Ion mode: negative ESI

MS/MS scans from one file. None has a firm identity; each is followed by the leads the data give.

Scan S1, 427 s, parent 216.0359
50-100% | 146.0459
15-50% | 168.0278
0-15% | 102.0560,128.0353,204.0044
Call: Best ion formula, uncertain: C5H12O7P-. What was isolated is the M+1 isotope of that ion.

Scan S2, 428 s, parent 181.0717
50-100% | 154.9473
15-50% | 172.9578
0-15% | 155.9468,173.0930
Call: Best ion formula, uncertain: C6H13O6-. Some main peaks are unassigned, so the spectrum may be mixed.

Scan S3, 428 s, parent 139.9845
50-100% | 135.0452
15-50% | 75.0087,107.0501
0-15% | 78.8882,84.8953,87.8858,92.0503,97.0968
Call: Best ion formula, uncertain: C2H6NO2S2-. Some main peaks are unassigned, so the spectrum may be mixed.

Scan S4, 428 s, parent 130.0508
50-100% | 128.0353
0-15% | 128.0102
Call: Likely formula C5H9NO3 ([M-H]-, ion C5H8NO3-).

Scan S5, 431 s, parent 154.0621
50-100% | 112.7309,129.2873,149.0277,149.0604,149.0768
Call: Best ion formula, uncertain: C6H8N3O2-. Some main peaks are unassigned, so the spectrum may be mixed.

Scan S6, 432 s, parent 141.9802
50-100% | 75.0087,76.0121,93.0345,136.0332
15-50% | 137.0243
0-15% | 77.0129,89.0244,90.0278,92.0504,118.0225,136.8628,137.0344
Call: Formula: undetermined. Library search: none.

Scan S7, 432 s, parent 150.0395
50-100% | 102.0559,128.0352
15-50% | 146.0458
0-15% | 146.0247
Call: Low-mass fragments fit 102.0559 C4H8NO2-. Formula: undetermined. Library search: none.

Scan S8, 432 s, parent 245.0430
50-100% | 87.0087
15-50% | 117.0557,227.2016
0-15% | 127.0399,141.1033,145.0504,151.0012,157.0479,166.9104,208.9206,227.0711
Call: Low-mass fragments fit 117.0557 C5H9O3-, 87.0087 C3H3O3-. Formula: undetermined. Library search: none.
